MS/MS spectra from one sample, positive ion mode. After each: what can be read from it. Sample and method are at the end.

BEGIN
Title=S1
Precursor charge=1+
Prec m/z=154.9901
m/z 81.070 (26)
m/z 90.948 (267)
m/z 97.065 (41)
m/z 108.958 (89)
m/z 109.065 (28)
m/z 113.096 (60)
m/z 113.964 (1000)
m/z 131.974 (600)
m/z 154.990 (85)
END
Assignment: Likely iron adduct ion: FeC4H7N2O+. Retention 9.6 min.

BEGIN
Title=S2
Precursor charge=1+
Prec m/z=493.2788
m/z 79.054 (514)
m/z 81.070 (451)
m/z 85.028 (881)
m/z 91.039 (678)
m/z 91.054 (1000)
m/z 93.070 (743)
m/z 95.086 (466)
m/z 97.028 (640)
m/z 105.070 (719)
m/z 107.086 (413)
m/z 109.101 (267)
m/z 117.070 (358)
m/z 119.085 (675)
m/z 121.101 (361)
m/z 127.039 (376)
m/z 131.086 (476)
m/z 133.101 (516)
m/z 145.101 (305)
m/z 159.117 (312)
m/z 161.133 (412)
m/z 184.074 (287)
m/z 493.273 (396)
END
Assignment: By mass alone: 161.133 C12H17+, 159.117 C12H15+, 131.086 C10H11+, 127.039 C6H7O3+, 121.101 C9H13+, 119.085 C9H11+, 117.070 C9H9+, 109.101 C8H13+, 107.086 C8H11+, 105.070 C8H9+, 97.028 C5H5O2+, 95.086 C7H11+, 93.070 C7H9+, 91.054 C7H7+, 91.039 C3H7O3+, 85.028 C4H5O2+, 81.070 C6H9+, 79.054 C6H7+. Formula: undetermined. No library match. Retention 9.7 min.

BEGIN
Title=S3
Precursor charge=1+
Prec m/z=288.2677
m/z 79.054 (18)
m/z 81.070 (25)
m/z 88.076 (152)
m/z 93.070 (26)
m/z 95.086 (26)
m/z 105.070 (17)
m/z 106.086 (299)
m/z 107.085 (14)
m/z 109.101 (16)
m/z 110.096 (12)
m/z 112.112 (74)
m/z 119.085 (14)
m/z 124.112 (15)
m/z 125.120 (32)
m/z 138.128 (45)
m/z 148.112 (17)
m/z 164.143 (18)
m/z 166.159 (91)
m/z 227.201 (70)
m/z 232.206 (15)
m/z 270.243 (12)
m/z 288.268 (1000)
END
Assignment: By mass alone: 166.159 C11H20N+, 164.143 C11H18N+, 148.112 C10H14N+, 138.128 C9H16N+, 124.112 C8H14N+, 112.112 C7H14N+, 109.101 C8H13+, 105.070 C8H9+, 95.086 C7H11+, 93.070 C7H9+, 88.076 C4H10NO+, 81.070 C6H9+, 79.054 C6H7+. Formula: undetermined. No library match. Retention 9.7 min.

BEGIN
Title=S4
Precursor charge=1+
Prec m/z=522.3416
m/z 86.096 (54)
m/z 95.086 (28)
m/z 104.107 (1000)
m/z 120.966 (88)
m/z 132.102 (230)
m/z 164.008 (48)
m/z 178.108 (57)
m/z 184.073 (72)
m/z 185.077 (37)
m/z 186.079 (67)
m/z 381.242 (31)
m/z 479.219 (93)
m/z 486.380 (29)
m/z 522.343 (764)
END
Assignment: By mass alone: 132.102 C6H14NO2+, 104.107 C5H14NO+, 86.096 C5H12N+. Formula: undetermined. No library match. Retention 9.7 min.

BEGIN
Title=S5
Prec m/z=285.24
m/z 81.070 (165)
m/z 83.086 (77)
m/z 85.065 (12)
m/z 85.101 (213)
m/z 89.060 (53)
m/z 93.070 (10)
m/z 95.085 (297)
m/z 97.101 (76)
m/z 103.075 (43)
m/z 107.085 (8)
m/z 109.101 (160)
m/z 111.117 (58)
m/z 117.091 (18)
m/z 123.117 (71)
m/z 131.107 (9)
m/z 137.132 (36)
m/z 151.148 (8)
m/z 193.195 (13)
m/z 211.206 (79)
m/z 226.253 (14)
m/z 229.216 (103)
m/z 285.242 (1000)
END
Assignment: By mass alone: 85.101 C6H13+, 83.086 C6H11+, 81.070 C6H9+. Formula: undetermined. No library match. Retention 9.7 min.

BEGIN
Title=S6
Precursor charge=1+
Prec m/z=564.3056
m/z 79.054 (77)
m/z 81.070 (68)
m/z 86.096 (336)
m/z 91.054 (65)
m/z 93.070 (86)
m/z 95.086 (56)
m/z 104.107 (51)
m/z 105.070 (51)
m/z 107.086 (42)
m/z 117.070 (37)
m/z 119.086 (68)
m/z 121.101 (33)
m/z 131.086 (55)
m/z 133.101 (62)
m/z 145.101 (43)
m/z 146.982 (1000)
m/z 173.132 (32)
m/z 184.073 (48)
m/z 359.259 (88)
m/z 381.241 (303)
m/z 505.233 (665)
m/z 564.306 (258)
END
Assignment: By mass alone: 131.086 C10H11+, 119.086 C9H11+, 105.070 C8H9+, 104.107 C5H14NO+, 95.086 C7H11+, 93.070 C7H9+, 91.054 C7H7+, 86.096 C5H12N+, 81.070 C6H9+, 79.054 C6H7+. Formula: undetermined. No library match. Retention 9.7 min.

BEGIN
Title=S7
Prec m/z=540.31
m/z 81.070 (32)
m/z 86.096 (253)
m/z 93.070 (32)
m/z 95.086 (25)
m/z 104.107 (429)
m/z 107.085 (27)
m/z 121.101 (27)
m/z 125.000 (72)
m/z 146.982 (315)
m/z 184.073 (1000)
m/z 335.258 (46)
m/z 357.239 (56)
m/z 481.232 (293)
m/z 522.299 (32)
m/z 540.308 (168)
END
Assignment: By mass alone: 104.107 C5H14NO+, 86.096 C5H12N+. Formula: undetermined. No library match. Retention 9.7 min.

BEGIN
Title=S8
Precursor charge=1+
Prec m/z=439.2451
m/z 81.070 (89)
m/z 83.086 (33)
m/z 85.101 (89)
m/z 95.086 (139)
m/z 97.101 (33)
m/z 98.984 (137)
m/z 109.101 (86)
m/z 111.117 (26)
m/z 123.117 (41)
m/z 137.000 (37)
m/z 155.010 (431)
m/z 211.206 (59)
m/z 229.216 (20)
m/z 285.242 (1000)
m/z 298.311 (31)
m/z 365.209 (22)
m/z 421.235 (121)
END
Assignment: By mass alone: 109.101 C8H13+, 95.086 C7H11+, 85.101 C6H13+, 81.070 C6H9+. Formula: undetermined. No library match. Retention 9.7 min.

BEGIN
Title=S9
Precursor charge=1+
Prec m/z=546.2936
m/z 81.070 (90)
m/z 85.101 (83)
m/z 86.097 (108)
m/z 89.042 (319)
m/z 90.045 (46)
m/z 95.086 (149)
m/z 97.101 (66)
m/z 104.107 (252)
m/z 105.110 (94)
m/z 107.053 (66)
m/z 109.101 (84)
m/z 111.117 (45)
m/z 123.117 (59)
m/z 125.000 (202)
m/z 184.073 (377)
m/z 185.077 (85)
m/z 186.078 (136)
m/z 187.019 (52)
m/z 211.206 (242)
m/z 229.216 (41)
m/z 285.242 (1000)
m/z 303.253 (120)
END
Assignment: By mass alone: 123.117 C9H15+, 109.101 C8H13+, 104.107 C5H14NO+, 97.101 C7H13+, 95.086 C7H11+, 86.097 C5H12N+, 85.101 C6H13+, 81.070 C6H9+. Formula: undetermined. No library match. Retention 9.8 min.

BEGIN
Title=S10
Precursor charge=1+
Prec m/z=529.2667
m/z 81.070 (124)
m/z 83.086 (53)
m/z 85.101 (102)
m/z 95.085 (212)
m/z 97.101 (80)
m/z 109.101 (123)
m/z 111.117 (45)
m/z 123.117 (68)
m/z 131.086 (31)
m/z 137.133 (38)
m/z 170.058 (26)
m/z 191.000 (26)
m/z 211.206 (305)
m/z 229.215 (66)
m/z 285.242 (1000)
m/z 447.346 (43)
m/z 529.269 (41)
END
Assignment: By mass alone: 123.117 C9H15+, 109.101 C8H13+, 97.101 C7H13+, 95.085 C7H11+, 85.101 C6H13+, 83.086 C6H11+, 81.070 C6H9+. Formula: undetermined. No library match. Retention 9.8 min.

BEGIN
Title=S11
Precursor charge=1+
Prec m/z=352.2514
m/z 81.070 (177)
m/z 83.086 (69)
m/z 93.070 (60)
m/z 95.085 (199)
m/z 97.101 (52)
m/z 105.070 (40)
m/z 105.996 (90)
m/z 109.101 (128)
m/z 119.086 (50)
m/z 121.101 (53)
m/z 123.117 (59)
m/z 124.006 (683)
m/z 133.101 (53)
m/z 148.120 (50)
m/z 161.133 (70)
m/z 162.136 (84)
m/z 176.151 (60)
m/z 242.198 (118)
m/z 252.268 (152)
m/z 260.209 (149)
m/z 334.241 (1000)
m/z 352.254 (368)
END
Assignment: By mass alone: 161.133 C12H17+, 123.117 C9H15+, 121.101 C9H13+, 109.101 C8H13+, 97.101 C7H13+, 95.085 C7H11+, 93.070 C7H9+, 83.086 C6H11+, 81.070 C6H9+. Formula: undetermined. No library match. Retention 9.8 min.

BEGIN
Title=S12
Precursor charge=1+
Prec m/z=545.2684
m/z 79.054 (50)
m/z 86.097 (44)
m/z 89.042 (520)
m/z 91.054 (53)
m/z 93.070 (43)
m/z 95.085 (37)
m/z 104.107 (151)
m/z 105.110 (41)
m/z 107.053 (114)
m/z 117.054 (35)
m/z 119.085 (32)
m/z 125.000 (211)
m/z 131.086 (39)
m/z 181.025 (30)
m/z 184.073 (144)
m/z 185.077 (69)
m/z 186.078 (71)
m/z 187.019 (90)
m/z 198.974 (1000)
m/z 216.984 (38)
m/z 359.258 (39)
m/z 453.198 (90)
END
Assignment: By mass alone: 104.107 C5H14NO+, 91.054 C7H7+, 79.054 C6H7+. Formula: undetermined. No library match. Retention 9.8 min.

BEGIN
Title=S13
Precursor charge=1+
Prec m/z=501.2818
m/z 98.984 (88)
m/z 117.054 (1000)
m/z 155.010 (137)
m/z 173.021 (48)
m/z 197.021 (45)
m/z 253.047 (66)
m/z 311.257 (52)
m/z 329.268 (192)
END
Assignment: By mass alone: 117.054 C5H9O3+. Formula: undetermined. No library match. Retention 9.8 min.

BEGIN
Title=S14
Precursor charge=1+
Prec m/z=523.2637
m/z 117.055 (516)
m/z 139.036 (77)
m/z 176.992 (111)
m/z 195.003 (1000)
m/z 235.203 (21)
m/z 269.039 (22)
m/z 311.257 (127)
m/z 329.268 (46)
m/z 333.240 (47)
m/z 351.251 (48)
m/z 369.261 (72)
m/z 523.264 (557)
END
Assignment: By mass alone: 117.055 C5H9O3+. Formula: undetermined. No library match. Retention 9.8 min.

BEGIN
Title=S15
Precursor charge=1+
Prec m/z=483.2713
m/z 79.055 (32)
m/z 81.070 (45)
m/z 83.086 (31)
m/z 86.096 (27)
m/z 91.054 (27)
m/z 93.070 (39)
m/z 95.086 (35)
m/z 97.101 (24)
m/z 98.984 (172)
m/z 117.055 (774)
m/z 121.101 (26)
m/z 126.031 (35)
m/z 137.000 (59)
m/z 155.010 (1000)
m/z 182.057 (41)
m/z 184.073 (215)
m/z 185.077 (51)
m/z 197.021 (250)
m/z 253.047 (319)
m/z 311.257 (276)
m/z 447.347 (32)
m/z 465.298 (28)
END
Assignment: By mass alone: 117.055 C5H9O3+. Formula: undetermined. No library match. Retention 9.8 min.

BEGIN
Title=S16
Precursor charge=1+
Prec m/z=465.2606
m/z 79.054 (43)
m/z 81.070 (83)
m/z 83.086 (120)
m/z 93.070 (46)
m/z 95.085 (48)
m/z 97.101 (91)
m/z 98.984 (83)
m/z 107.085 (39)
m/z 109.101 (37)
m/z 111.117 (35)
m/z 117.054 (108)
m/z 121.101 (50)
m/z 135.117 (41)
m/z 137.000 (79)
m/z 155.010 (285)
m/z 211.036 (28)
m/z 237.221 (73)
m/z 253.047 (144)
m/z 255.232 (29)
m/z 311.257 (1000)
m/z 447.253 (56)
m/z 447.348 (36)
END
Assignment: By mass alone: 121.101 C9H13+, 117.054 C5H9O3+, 97.101 C7H13+, 83.086 C6H11+, 81.070 C6H9+. Formula: undetermined. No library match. Retention 9.8 min.

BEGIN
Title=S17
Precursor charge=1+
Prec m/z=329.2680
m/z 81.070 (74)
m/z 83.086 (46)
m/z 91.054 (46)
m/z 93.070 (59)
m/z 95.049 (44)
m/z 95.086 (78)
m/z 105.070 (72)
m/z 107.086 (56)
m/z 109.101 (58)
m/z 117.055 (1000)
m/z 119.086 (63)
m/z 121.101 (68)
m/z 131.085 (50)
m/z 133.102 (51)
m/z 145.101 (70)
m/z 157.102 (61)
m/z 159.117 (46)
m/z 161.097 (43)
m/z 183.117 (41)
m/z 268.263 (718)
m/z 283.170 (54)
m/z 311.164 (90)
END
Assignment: By mass alone: 121.101 C9H13+, 119.086 C9H11+, 117.055 C5H9O3+, 109.101 C8H13+, 107.086 C8H11+, 105.070 C8H9+, 95.086 C7H11+, 93.070 C7H9+, 81.070 C6H9+. Formula: undetermined. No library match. Retention 9.8 min.

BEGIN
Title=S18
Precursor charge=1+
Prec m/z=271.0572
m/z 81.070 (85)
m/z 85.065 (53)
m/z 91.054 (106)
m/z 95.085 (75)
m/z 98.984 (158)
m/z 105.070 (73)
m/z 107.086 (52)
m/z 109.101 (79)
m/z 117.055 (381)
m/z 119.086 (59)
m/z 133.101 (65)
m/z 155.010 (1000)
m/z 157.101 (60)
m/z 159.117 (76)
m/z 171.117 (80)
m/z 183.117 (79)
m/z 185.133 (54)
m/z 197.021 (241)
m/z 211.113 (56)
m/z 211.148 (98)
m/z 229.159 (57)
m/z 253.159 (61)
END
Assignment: By mass alone: 119.086 C9H11+, 117.055 C5H9O3+, 105.070 C8H9+, 91.054 C7H7+, 85.065 C5H9O+, 81.070 C6H9+. Formula: undetermined. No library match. Retention 9.8 min.

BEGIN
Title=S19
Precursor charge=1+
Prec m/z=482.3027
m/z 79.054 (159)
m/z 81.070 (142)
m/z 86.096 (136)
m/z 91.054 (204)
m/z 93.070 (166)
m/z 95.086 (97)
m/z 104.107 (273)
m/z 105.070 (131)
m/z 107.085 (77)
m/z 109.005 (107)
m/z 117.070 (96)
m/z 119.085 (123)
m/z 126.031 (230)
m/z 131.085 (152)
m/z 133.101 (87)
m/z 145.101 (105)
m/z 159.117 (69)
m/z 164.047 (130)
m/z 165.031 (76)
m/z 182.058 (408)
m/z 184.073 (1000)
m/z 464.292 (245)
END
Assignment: By mass alone: 159.117 C12H15+, 131.085 C10H11+, 119.085 C9H11+, 117.070 C9H9+, 107.085 C8H11+, 105.070 C8H9+, 104.107 C5H14NO+, 95.086 C7H11+, 93.070 C7H9+, 91.054 C7H7+, 86.096 C5H12N+, 81.070 C6H9+, 79.054 C6H7+. Formula: undetermined. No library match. Retention 9.9 min.

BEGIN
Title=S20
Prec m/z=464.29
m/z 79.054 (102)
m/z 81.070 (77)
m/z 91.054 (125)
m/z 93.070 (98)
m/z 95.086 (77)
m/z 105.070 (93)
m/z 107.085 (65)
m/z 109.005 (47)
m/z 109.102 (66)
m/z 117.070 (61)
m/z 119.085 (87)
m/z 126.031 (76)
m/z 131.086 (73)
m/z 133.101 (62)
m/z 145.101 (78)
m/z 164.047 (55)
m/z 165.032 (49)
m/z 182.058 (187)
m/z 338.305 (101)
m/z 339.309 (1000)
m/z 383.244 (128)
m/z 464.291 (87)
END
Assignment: By mass alone: 131.086 C10H11+, 119.085 C9H11+, 117.070 C9H9+, 109.102 C8H13+, 107.085 C8H11+, 105.070 C8H9+, 95.086 C7H11+, 93.070 C7H9+, 91.054 C7H7+, 81.070 C6H9+, 79.054 C6H7+. Formula: undetermined. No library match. Retention 9.9 min.

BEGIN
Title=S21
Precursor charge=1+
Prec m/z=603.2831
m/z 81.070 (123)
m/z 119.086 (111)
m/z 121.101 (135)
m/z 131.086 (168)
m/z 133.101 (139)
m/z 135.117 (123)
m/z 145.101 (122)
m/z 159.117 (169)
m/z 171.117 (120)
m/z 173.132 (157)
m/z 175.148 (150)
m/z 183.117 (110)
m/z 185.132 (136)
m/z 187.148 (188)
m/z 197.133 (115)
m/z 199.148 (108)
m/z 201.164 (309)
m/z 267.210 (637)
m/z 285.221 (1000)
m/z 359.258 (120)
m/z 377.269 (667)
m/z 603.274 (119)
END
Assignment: By mass alone: 173.132 C13H17+, 171.117 C13H15+, 159.117 C12H15+, 135.117 C10H15+, 131.086 C10H11+, 121.101 C9H13+, 119.086 C9H11+, 81.070 C6H9+. Formula: undetermined. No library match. Retention 9.9 min.

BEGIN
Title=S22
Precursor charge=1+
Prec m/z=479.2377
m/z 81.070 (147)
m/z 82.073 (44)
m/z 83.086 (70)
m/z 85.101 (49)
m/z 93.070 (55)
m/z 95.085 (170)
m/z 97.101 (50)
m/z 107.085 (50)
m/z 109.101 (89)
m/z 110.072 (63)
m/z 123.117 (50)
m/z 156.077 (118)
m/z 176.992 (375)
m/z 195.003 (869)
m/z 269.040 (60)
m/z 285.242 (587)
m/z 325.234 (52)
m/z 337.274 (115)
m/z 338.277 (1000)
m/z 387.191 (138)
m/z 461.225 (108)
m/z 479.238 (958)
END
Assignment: By mass alone: 156.077 C6H10N3O2+, 110.072 C5H8N3+, 109.101 C8H13+, 107.085 C8H11+, 97.101 C7H13+, 95.085 C7H11+, 93.070 C7H9+, 83.086 C6H11+, 81.070 C6H9+. Formula: undetermined. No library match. Retention 9.9 min.

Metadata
Source given for the study: environmental samples
Instrument: Q Exactive
Study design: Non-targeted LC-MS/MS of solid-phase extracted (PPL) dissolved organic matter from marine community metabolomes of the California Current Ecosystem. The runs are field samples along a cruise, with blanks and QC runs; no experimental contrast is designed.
Latitude and longitude as deposited: 34.85 N, 121.60 W
Extract: PPL solid-phase extraction, methanol elution
Material: seawater dissolved organic matter
Method: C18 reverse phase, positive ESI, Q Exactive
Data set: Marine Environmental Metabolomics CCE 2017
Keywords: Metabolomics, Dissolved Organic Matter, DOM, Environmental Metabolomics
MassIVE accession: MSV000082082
